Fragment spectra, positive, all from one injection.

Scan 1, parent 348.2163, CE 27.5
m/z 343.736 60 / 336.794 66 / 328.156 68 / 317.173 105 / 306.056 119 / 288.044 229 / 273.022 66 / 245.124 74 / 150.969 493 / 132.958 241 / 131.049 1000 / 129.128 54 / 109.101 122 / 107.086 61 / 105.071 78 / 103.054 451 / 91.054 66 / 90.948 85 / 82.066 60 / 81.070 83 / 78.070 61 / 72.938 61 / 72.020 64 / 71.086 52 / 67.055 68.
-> Best ion formula, uncertain: C20H30NO4+.
Fragment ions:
m/z 67.055 C5H7+
m/z 71.086 C5H11+
m/z 81.070 C6H9+
m/z 82.066 C5H8N+
m/z 91.054 C7H7+
m/z 103.054 C8H7+
m/z 105.071 C8H9+
m/z 107.086 C8H11+
m/z 109.101 C8H13+
m/z 129.128 C8H17O+
m/z 131.049 C9H7O+

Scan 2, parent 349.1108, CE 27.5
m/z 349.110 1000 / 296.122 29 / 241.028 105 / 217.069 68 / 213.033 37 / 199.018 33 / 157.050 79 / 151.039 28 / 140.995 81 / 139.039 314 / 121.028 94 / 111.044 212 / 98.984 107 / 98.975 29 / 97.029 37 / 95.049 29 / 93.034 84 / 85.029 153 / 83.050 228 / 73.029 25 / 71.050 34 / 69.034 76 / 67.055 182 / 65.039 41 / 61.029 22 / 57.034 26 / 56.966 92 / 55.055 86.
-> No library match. Formula candidates: C12H22NaO10+, score 0.23. Precursor loses C5H8O4 to 217.069. Small ions: 157.050 C7H9O4+, 139.039 C7H7O3+, 111.044 C6H7O2+, 97.029 C5H5O2+, 95.049 C6H7O+, 93.034 C6H5O+, 85.029 C4H5O2+, 83.050 C5H7O+, 73.029 C3H5O2+, 71.050 C4H7O+, 65.039 C5H5+.

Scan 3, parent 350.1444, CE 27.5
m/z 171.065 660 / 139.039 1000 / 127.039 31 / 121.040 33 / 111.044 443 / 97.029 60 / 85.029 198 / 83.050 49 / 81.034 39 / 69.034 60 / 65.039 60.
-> [M+NH4]+ of C14H20O9; a weak lead is COc1ccc(O)c(OC2OC(CO)C(O)C(O)C2O)c1OC or something close to it. Class: Organooxygen compounds.
Fragment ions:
m/z 65.039 C5H5+
m/z 69.034 C4H5O+
m/z 83.050 C5H7O+
m/z 85.029 C4H5O2+
m/z 97.029 C5H5O2+
m/z 111.044 C6H7O2+
m/z 139.039 C7H7O3+
m/z 171.065 C8H11O4+
Structure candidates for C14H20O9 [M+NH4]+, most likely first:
Koaburaside, COc1cc(OC2OC(CO)C(O)C(O)C2O)cc(OC)c1O, p=23%
Leonuriside A, COc1cc(O)cc(OC)c1OC1OC(CO)C(O)C(O)C1O, p=10%
COc1ccc(O)c(OC2OC(CO)C(O)C(O)C2O)c1OC, p=5%
other, p=62%

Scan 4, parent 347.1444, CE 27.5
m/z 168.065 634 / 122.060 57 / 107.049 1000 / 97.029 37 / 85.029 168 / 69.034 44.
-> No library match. Formula candidates: C14H23N2O8+, score 0.66. Top candidate: [M+H]+ of C14H22N2O8. Under C14H23N2O8+: fragment formulas: 168.065 C8H10NO3+, 122.060 C7H8NO+, 107.049 C7H7O+, 85.029 C4H5O2+, 69.034 C4H5O+.

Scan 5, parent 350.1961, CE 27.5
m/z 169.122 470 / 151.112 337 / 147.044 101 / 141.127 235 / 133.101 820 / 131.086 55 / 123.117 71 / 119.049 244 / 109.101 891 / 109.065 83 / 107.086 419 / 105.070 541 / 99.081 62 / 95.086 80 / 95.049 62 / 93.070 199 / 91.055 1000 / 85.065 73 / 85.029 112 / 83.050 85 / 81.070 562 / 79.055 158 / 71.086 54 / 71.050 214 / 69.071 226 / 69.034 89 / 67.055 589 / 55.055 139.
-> Likely formula C19H24O5 ([M+NH4]+, ion C19H28NO5+).
Fragment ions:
m/z 55.055 C4H7+
m/z 67.055 C5H7+
m/z 69.034 C4H5O+
m/z 69.071 C5H9+
m/z 71.050 C4H7O+
m/z 71.086 C5H11+
m/z 79.055 C6H7+
m/z 81.070 C6H9+
m/z 83.050 C5H7O+
m/z 85.029 C4H5O2+
m/z 85.065 C5H9O+
m/z 91.055 C7H7+
m/z 93.070 C7H9+
m/z 95.049 C6H7O+
m/z 95.086 C7H11+
m/z 99.081 C6H11O+
m/z 105.070 C8H9+
m/z 107.086 C8H11+
m/z 109.065 C7H9O+
m/z 109.101 C8H13+
m/z 119.049 C8H7O+
m/z 123.117 C9H15+
m/z 131.086 C10H11+
m/z 133.101 C10H13+
m/z 141.127 C9H17O+
m/z 147.044 C9H7O2+
m/z 151.112 C10H15O+
m/z 169.122 C10H17O2+

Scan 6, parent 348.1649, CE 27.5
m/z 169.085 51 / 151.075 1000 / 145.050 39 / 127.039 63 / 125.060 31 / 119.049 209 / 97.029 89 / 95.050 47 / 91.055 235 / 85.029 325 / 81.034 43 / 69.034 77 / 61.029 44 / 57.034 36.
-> [M+NH4]+ of C15H22O8; probably COc1cc(CCO)ccc1OC1OC(CO)C(O)C(O)C1O or a near isomer. Class: Organooxygen compounds.
Fragment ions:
m/z 61.029 C2H5O2+
m/z 69.034 C4H5O+
m/z 81.034 C5H5O+
m/z 85.029 C4H5O2+
m/z 91.055 C7H7+
m/z 95.050 C6H7O+
m/z 97.029 C5H5O2+
m/z 119.049 C8H7O+
m/z 127.039 C6H7O3+
m/z 151.075 C9H11O2+
m/z 169.085 C9H13O3+
Structure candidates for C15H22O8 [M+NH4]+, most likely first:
COc1cc(CCO)ccc1OC1OC(CO)C(O)C(O)C1O, p=11%
COc1cc(CCOC2OC(CO)C(O)C(O)C2O)ccc1O, p=8%
COc1ccc(CCO)cc1OC1OC(CO)C(O)C(O)C1O (in silico), p=3%
other, p=78%

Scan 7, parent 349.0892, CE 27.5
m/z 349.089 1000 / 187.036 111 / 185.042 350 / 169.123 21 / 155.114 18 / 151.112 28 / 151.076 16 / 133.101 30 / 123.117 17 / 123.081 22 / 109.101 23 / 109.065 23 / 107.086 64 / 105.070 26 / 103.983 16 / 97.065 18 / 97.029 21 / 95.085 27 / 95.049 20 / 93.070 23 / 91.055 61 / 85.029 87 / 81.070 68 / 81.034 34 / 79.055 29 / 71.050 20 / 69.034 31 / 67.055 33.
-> [M+Na]+ of C15H18O8; probably O=C(O)C=Cc1ccc(OC2OC(CO)C(O)C(O)C2O)cc1 or a near isomer.
Fragment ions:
m/z 67.055 C5H7+
m/z 69.034 C4H5O+
m/z 71.050 C4H7O+
m/z 79.055 C6H7+
m/z 81.034 C5H5O+
m/z 81.070 C6H9+
m/z 85.029 C4H5O2+
m/z 91.055 C7H7+
m/z 93.070 C7H9+
m/z 95.049 C6H7O+
m/z 95.085 C7H11+
m/z 97.029 C5H5O2+
m/z 97.065 C6H9O+
m/z 105.070 C8H9+
m/z 107.086 C8H11+
m/z 109.065 C7H9O+
m/z 109.101 C8H13+
m/z 123.081 C8H11O+
m/z 123.117 C9H15+
m/z 133.101 C10H13+
m/z 151.076 C9H11O2+
m/z 151.112 C10H15O+
m/z 185.042 C6H10NaO5+
m/z 349.089 precursor
Structure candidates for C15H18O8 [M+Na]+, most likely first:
O=C(O)C=Cc1ccc(OC2OC(CO)C(O)C(O)C2O)cc1, p=27%
O=C(O)C=Cc1ccccc1OC1OC(CO)C(O)C(O)C1O, p=9%
O=C(O)C(=Cc1ccccc1)OC1OC(CO)C(O)C(O)C1O, p=5%
Coumaroyl Hexoside, O=C(C=Cc1ccc(O)cc1)OC1OC(CO)C(O)C(O)C1O, p=4%
other, p=55%

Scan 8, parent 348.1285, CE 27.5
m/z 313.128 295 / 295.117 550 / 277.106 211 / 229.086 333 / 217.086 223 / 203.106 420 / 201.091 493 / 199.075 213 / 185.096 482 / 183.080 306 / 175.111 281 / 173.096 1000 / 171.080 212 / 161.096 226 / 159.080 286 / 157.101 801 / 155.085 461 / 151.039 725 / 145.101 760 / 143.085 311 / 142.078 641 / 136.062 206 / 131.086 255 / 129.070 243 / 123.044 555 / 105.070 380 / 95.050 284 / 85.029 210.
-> Best ion formula, uncertain: C14H22NO9+.
Fragment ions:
m/z 85.029 C4H5O2+
m/z 95.050 C6H7O+
m/z 105.070 C8H9+
m/z 123.044 C7H7O2+
m/z 129.070 C10H9+
m/z 131.086 C10H11+
m/z 142.078 C11H10+•
m/z 143.085 C11H11+
m/z 145.101 C11H13+
m/z 151.039 C8H7O3+
m/z 155.085 C12H11+
m/z 157.101 C12H13+
m/z 159.080 C11H11O+
m/z 161.096 C11H13O+
m/z 171.080 C12H11O+
m/z 173.096 C12H13O+
m/z 175.111 C12H15O+
m/z 183.080 C13H11O+
m/z 185.096 C13H13O+
m/z 199.075 C13H11O2+
m/z 201.091 C13H13O2+
m/z 203.106 C13H15O2+
m/z 217.086 C13H13O3+

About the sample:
Species named by the depositors: Illicium henryi
Mass spectrometer: Q Exactive
Data set: Reference metabolome of Illicium henryi, several tissues, redundant spectra removed
